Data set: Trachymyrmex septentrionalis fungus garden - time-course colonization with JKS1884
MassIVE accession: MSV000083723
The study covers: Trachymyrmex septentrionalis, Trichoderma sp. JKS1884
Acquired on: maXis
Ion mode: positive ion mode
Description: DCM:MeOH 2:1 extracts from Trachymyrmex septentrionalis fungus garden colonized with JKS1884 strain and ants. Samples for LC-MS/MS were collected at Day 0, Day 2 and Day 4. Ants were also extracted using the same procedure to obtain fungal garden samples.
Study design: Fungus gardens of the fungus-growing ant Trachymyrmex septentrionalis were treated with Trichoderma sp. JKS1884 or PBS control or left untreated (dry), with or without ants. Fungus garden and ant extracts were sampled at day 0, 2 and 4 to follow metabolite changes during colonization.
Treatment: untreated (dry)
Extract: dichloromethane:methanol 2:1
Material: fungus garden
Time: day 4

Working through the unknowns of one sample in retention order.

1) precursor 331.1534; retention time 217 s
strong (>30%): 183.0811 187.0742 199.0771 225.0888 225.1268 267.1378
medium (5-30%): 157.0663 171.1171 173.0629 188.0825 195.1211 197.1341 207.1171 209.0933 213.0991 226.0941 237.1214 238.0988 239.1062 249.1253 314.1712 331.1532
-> The ion is C19H23O5+. A better scan would help confirm this.

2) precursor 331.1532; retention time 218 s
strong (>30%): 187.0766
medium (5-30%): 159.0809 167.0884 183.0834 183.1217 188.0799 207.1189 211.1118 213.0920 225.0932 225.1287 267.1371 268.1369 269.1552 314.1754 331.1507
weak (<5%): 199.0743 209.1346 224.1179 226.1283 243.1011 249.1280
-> Ion C19H23O5+, likely [M+H]+ of C19H22O5; structure open.
Peaks: 159.0809: C11H11O+ (loss of C8H12O4); 187.0766: C12H11O2+ (loss of C7H12O3); 207.1189: C16H15+ (loss of C3H8O5); 209.1346: C16H17+ (loss of C3H6O5); 211.1118: C15H15O+ (loss of C4H8O4); 213.0920: C14H13O2+ (loss of C5H10O3); 225.0932: C15H13O2+ (loss of C4H10O3); 225.1287: C16H17O+ (loss of C3H6O4); 249.1280: C18H17O+ (loss of CH6O4); 269.1552: C18H21O2+ (loss of CH2O3)

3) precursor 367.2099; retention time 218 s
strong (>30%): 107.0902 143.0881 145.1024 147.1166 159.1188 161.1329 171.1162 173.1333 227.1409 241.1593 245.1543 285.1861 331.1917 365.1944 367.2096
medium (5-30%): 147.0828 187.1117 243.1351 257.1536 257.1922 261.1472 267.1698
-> Ion C20H31O6+, likely [M+H]+ of C20H30O6; structure open.
Peaks: 145.1024: C11H13+; 147.1166: C11H15+; 161.1329: C12H17+; 173.1333: C13H17+ (loss of C7H14O6); 187.1117: C13H15O+ (loss of C7H16O5); 241.1593: C17H21O+ (loss of C3H10O5); 245.1543: C16H21O2+ (loss of C4H10O4); 257.1536: C17H21O2+ (loss of C3H10O4); 257.1922: C18H25O+ (loss of C2H6O5); 285.1861: C19H25O2+ (loss of CH6O4); 331.1917: C20H27O4+ (loss of 2 H2O); 367.2096: precursor

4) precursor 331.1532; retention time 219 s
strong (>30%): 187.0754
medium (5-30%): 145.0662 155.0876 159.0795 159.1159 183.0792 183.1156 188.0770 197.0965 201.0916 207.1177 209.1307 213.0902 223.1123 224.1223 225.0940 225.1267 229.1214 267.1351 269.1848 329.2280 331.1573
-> Ion C19H23O5+, likely [M+H]+ of C19H22O5; structure open. A better scan would help confirm this.
Peaks: 145.0662: C10H9O+ (loss of C9H14O4); 187.0754: C12H11O2+ (loss of C7H12O3); 197.0965: C14H13O+ (loss of C5H10O4); 201.0916: C13H13O2+ (loss of C6H10O3); 207.1177: C16H15+ (loss of C3H8O5); 223.1123: C16H15O+ (loss of C3H8O4); 224.1223: C16H16O+•; 331.1573: precursor

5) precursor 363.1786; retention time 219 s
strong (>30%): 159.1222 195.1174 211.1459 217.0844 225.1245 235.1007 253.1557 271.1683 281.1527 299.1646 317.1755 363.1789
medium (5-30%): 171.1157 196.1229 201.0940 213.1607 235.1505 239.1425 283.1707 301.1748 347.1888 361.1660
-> Ion C20H27O6+, likely [M+H]+ of C20H26O6; structure open.

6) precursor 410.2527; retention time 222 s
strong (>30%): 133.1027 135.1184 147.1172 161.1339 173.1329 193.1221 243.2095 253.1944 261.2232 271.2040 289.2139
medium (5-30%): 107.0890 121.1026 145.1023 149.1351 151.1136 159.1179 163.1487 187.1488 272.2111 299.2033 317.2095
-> Best ion formula, uncertain: C22H36NO6+.
Peaks: 121.1026: C9H13+; 133.1027: C10H13+; 135.1184: C10H15+; 145.1023: C11H13+; 147.1172: C11H15+; 151.1136: C10H15O+; 159.1179: C12H15+; 161.1339: C12H17+; 163.1487: C12H19+; 173.1329: C13H17+; 187.1488: C14H19+; 193.1221: C12H17O2+; 261.2232: C18H29O+ (loss of C4H7NO5); 299.2033: C20H27O2+ (loss of C2H9NO4)

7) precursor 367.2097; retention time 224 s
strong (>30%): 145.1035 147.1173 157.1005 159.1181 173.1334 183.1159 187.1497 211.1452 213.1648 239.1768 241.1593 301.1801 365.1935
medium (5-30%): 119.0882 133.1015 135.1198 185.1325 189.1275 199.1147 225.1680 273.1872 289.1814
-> Ion C20H31O6+, likely [M+H]+ of C20H30O6; structure open.

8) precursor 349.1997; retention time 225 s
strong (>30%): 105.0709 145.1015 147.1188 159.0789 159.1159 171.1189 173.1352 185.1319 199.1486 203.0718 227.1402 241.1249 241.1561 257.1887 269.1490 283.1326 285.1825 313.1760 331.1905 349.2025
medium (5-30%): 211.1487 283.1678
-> Ion C20H29O5+, likely [M+H]+ of C20H28O5; structure open.

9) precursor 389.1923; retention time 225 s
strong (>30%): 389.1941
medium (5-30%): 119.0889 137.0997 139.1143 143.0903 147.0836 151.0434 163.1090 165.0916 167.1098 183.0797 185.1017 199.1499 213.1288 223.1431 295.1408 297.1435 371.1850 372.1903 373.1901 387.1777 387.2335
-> Ion C20H30NaO6+, likely [M+Na]+ of C20H30O6; structure open.

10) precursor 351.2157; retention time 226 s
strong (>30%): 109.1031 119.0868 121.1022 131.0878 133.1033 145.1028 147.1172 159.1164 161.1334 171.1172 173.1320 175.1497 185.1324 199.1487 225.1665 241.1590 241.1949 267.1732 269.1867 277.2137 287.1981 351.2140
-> Ion C20H31O5+, likely [M+H]+ of C20H30O5; structure open.

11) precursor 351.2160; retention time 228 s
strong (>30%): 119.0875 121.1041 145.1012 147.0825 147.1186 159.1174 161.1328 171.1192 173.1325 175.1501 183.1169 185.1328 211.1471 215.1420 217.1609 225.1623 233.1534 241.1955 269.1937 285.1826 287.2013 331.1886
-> Ion C20H31O5+, likely [M+H]+ of C20H30O5; structure open.
Peaks: 145.1012: C11H13+; 147.1186: C11H15+; 159.1174: C12H15+ (loss of C8H16O5); 161.1328: C12H17+ (loss of C8H14O5); 173.1325: C13H17+ (loss of C7H14O5); 175.1501: C13H19+ (loss of C7H12O5); 183.1169: C14H15+ (loss of C6H16O5); 185.1328: C14H17+ (loss of C6H14O5); 217.1609: C15H21O+ (loss of C5H10O4); 233.1534: C15H21O2+ (loss of C5H10O3); 241.1955: C18H25+ (loss of C2H6O5); 287.2013: C19H27O2+ (loss of CH2O2 + H2O)

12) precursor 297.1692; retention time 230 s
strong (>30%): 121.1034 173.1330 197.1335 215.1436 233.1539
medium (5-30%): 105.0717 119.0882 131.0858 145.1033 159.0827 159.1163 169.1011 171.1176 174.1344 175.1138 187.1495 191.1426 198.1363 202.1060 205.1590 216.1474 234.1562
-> Ion C16H25O5+, likely [M+H]+ of C16H24O5; structure open.
Peaks: 131.0858: C10H11+ (loss of C6H14O5); 169.1011: C13H13+ (loss of C3H12O5); 171.1176: C13H15+ (loss of C3H10O5); 173.1330: C13H17+ (loss of C3H8O5); 175.1138: C12H15O+ (loss of C4H10O4); 187.1495: C14H19+ (loss of C2H6O5); 197.1335: C15H17+ (loss of CH8O5); 205.1590: C14H21O+ (loss of C2H4O4); 215.1436: C15H19O+ (loss of CH6O4); 233.1539: C15H21O2+ (loss of CH2O2 + H2O)

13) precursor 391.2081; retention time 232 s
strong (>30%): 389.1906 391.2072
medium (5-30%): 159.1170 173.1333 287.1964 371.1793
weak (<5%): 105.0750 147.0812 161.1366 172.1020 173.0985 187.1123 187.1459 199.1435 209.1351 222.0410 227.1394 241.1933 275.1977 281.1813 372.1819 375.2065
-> By mass alone: 173.1333 C13H17+, 159.1170 C12H15+. No confident formula. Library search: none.

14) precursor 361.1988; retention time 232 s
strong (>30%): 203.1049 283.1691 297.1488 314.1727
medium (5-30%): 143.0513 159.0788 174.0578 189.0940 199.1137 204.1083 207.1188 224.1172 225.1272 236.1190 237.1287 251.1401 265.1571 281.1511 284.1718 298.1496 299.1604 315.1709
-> Best ion formula, uncertain: C19H30NaO5+. A better scan would help confirm this.
Peaks: 159.0788: C9H12NaO+; 203.1049: C11H16NaO2+ (loss of C8H14O3); 207.1188: C16H15+ (loss of C3H15NaO5); 237.1287: C17H17O+ (loss of C2H13NaO4)

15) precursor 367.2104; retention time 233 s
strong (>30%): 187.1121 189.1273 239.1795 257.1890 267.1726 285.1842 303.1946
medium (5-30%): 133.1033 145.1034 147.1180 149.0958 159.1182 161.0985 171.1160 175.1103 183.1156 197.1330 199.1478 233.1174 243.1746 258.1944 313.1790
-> The ion is C20H31O6+. A better scan would help confirm this.
